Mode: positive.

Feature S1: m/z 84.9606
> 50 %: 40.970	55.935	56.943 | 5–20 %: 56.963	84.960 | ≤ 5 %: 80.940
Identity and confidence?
Likely inorganic or metal-containing ion.

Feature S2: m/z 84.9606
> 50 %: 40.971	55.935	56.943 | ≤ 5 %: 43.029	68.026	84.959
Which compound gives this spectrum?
Likely inorganic or metal-containing ion.

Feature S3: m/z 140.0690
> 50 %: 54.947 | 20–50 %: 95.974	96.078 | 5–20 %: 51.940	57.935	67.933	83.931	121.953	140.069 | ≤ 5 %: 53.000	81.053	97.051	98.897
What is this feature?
Tentative composition C5H11NNaO2+. This spectrum alone may not be enough to confirm it. Some main peaks are unassigned, so the spectrum may be mixed.

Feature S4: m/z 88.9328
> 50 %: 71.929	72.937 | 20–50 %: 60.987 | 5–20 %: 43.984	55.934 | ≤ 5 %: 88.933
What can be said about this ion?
Likely inorganic or metal-containing ion.

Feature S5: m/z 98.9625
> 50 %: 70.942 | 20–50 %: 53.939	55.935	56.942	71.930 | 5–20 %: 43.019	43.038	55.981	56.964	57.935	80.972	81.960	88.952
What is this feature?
Likely inorganic or metal-containing ion.

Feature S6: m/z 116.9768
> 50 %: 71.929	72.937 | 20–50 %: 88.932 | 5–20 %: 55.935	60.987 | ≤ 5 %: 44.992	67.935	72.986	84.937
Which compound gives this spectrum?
Likely inorganic or metal-containing ion.

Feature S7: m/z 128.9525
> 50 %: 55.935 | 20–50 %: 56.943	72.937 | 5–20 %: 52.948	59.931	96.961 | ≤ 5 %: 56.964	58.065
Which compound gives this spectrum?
Likely inorganic or metal-containing ion.

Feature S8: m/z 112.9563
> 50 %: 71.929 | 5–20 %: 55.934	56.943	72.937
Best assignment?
Likely inorganic or metal-containing ion.

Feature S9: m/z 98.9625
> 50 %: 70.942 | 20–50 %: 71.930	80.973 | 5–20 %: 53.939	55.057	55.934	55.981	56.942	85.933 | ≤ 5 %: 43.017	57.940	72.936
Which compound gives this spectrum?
Likely inorganic or metal-containing ion.

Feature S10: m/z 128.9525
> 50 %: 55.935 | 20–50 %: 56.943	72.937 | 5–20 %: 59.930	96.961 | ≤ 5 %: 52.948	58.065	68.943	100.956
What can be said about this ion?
Likely inorganic or metal-containing ion.

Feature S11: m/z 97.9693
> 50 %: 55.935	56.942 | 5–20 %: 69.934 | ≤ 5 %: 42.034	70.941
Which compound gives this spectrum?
Likely inorganic or metal-containing ion.

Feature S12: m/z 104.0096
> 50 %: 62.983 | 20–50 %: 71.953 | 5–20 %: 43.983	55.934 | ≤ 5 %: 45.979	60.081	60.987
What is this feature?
Likely inorganic or metal-containing ion.

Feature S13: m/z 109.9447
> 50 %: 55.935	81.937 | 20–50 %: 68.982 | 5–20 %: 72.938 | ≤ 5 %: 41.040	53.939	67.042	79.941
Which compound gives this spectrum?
Likely inorganic or metal-containing ion.

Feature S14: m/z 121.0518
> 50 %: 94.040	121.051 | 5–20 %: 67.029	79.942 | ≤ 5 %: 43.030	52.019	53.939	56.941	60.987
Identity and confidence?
[M+H]+ of C5H4N4, probably Purine, c1ncc2nc[nH]c2n1. Likely class: Diazines.
Chance of each structure for C5H4N4 [M+H]+: Purine, c1ncc2nc[nH]c2n1: 80%; 4-aminopyrimidine-5-carbonitrile, N#Cc1cncnc1N: 4%; 1H-pyrrolo[2,3-d]imidazol-5-imine, N=C1C=c2[nH]cnc2=N1: 3%; not listed: 13%
Peak assignments: 52.019 C3H2N+ (loss of C2H3N3); 67.029 C3H3N2+ (loss of C2H2N2); 94.040 C4H4N3+ (loss of HCN); 121.051 C5H5N4+ (precursor)

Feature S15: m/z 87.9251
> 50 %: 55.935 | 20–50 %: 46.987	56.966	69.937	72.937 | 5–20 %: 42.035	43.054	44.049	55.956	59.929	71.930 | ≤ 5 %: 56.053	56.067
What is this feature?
Likely inorganic or metal-containing ion.

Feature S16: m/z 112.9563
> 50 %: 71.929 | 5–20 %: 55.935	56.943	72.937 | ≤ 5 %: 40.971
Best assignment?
Likely inorganic or metal-containing ion.

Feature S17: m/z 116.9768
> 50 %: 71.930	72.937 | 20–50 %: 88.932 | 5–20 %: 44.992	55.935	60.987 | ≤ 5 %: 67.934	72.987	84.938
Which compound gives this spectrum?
Likely inorganic or metal-containing ion.

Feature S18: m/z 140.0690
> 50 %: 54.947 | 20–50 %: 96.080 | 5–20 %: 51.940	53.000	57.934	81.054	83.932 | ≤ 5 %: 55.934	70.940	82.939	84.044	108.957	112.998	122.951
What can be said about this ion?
Tentative composition C5H11NNaO2+. This spectrum alone may not be enough to confirm it. Some main peaks are unassigned, so the spectrum may be mixed.

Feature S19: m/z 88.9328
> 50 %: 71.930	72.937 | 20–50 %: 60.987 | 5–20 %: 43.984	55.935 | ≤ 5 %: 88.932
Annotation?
Likely inorganic or metal-containing ion.

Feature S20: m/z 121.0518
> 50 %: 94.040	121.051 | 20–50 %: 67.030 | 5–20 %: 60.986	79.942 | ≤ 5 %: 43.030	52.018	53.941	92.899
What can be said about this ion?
[M+H]+ of C5H4N4, probably Purine, c1ncc2nc[nH]c2n1. Likely class: Diazines.
Chance of each structure for C5H4N4 [M+H]+: Purine, c1ncc2nc[nH]c2n1: 80%; 4-aminopyrimidine-5-carbonitrile, N#Cc1cncnc1N: 4%; 1H-pyrrolo[2,3-d]imidazol-5-imine, N=C1C=c2[nH]cnc2=N1: 3%; not listed: 13%
Peak assignments: 52.018 C3H2N+ (loss of C2H3N3); 67.030 C3H3N2+ (loss of C2H2N2); 94.040 C4H4N3+ (loss of HCN); 121.051 C5H5N4+ (precursor)

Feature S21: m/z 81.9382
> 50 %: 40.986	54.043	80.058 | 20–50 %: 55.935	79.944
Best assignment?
Likely inorganic or metal-containing ion. This scan alone may not settle the call.

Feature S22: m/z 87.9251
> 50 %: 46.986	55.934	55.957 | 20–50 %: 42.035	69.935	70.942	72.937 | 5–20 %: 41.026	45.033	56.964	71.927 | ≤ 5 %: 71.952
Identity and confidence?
Likely inorganic or metal-containing ion.

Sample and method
Organism or sample type: Homo sapiens
MS platform: 6545 Q-TOF LC/MS
Study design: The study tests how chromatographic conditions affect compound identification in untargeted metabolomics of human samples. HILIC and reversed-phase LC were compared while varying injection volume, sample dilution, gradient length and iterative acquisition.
This injection: dose: 25 uL injection
Title: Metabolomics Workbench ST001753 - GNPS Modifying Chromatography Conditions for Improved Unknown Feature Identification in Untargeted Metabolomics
